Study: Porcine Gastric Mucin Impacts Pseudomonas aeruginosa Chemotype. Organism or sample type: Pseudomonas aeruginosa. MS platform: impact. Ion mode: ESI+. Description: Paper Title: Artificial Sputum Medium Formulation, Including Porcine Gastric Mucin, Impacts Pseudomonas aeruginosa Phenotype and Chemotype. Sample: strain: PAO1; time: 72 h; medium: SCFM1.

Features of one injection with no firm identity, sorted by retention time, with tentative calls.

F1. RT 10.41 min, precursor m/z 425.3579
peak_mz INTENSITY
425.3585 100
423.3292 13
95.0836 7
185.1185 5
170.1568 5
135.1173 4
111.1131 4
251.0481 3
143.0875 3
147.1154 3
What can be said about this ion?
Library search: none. No formula scored well. By mass alone: 147.1154 C11H15+.

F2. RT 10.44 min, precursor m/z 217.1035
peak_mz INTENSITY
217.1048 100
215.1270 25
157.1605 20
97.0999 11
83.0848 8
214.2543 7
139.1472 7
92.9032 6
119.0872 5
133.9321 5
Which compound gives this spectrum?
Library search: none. No formula scored well.

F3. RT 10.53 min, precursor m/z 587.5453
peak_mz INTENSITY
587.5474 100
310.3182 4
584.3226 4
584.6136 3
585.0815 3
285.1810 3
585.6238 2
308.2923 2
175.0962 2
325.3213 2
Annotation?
Ion formula C36H72N2NaO2+; adduct and structure open. This ion alone may not settle the call.

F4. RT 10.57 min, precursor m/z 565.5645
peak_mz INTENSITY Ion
310.3098 100 C20H40NO+
282.2786 97 C18H36NO+
299.3043 24 C18H39N2O+
309.3265 20 C20H41N2+
281.2936 19 C18H37N2+
327.3365 18 C20H43N2O+
565.5667 11 C36H73N2O2+ precursor
286.1793 5
288.1936 4
363.1697 3
What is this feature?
[M+H]+ of C36H72N2O2; probably N-[2-(hexadecanoylamino)ethyl]octadecanamide, CCCCCCCCCCCCCCCCCC(=O)NCCNC(=O)CCCCCCCCCCCCCCC or a near isomer. Class: Fatty Acyls. Estimated probability 0.73.
Ranked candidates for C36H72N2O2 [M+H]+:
- N-[2-(hexadecanoylamino)ethyl]octadecanamide, CCCCCCCCCCCCCCCCCC(=O)NCCNC(=O)CCCCCCCCCCCCCCC 0.73
- something else 0.27

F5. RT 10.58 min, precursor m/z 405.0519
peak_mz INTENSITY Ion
405.0526 100 C24H18ClS2+ precursor
328.0141 83 C18H13ClS2+•
185.0411 35 C12H9S+
330.0116 31
219.0039 21
184.0333 15 C12H8S+•
296.0442 10
262.0807 8
250.9745 6 C12H8ClS2+
252.9721 5
Identity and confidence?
C24H18ClS2+; most likely C24H18ClS2 as [M]+. No structure assigned. Estimated probability 0.87.
Ranked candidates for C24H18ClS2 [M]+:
- Clc1ccc(Sc2ccc([S+](c3ccccc3)c3ccccc3)cc2)cc1 (in silico) 0.18
- (4-chlorophenyl)-phenyl-(4-phenylsulfanylphenyl)sulfanium, Clc1ccc([S+](c2ccccc2)c2ccc(Sc3ccccc3)cc2)cc1 0.08
- something else 0.74

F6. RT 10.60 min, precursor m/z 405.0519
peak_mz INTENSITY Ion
405.0523 100 C24H18ClS2+ precursor
328.0140 74 C18H13ClS2+•
185.0410 26 C12H9S+
219.0038 26
330.0099 25
329.0145 15
220.9979 10
262.0769 6
250.9761 6
296.0421 6
What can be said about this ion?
C24H18ClS2+; most likely C24H18ClS2 as [M]+. No structure assigned. Estimated probability 0.86.
Ranked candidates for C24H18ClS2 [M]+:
- Clc1ccc(Sc2ccc([S+](c3ccccc3)c3ccccc3)cc2)cc1 (in silico) 0.18
- (4-chlorophenyl)-phenyl-(4-phenylsulfanylphenyl)sulfanium, Clc1ccc([S+](c2ccccc2)c2ccc(Sc3ccccc3)cc2)cc1 0.08
- something else 0.74

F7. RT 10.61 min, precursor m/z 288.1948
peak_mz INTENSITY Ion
288.1958 100 C18H26NO2+ precursor
175.0622 66 C10H9NO2+•
186.0546 28
286.1804 16
188.0718 9
147.0667 8 C9H9NO+•
146.0607 6
202.0879 3
131.0673 3
144.0481 3
Best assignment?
Ion formula C18H26NO2+; adduct and structure open. A better scan would help confirm this. Estimated probability 0.98.

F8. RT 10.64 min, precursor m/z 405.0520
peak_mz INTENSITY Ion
405.0525 100 C24H18ClS2+ precursor
328.0144 64 C18H13ClS2+•
185.0402 27
330.0105 26
219.0026 22 C12H8ClS+
296.0401 10 C18H13ClS+•
220.9995 8
184.0318 8
260.0610 8
250.9751 7 C12H8ClS2+
Best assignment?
C24H18ClS2+; most likely C24H18ClS2 as [M]+. No structure assigned. Estimated probability 0.87.
Ranked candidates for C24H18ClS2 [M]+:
- Clc1ccc(Sc2ccc([S+](c3ccccc3)c3ccccc3)cc2)cc1 (in silico) 0.18
- (4-chlorophenyl)-phenyl-(4-phenylsulfanylphenyl)sulfanium, Clc1ccc([S+](c2ccccc2)c2ccc(Sc3ccccc3)cc2)cc1 0.08
- something else 0.74

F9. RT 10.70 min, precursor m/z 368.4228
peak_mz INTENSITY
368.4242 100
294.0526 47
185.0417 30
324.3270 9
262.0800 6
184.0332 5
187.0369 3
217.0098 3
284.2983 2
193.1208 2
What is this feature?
Best ion formula, uncertain: C25H54N+. A better scan would help confirm this.

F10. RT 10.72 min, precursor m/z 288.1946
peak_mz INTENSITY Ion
288.1962 100 C18H26NO2+ precursor
175.0617 51 C10H9NO2+•
186.0550 21
286.1816 14
188.0695 13 C11H10NO2+
146.0587 10 C9H8NO+
174.0532 6
202.0872 5
159.0679 5
284.3351 3
Best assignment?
Best ion formula, uncertain: C18H26NO2+. This spectrum alone may not be enough to confirm it. Estimated probability 0.55.

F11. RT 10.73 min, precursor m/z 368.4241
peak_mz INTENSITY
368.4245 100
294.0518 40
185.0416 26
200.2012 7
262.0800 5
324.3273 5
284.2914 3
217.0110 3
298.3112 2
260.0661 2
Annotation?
Best ion formula, uncertain: C25H54N+. A better scan would help confirm this.

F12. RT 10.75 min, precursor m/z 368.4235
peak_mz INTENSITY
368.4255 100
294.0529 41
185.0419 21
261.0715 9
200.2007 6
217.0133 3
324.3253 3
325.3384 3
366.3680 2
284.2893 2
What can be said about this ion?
Best ion formula, uncertain: C25H54N+. A better scan would help confirm this.

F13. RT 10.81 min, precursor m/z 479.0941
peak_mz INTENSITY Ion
479.0947 100 C30H23S3+ precursor
402.0563 42 C24H18S3+•
293.0421 14
98.9827 9
475.3011 7
307.1103 6
477.2876 6
262.0767 6
186.0528 5
433.3322 5
Which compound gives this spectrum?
C30H23S3+; most likely C30H23S3 as [M]+. No structure assigned. A better scan would help confirm this. Estimated probability 0.87.
Ranked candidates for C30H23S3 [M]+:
- phenyl-bis(4-phenylsulfanylphenyl)sulfanium, c1ccc(Sc2ccc([S+](c3ccccc3)c3ccc(Sc4ccccc4)cc3)cc2)cc1 0.41
- c1ccc(Sc2ccc(Sc3ccc([S+](c4ccccc4)c4ccccc4)cc3)cc2)cc1 0.08
- something else 0.51

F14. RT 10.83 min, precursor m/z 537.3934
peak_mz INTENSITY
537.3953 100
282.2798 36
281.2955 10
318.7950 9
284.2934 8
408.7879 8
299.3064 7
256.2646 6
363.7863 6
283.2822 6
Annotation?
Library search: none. No formula scored well.

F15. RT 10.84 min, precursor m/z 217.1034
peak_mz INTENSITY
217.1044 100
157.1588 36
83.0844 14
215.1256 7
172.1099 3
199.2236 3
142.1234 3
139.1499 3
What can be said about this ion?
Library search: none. No formula scored well.
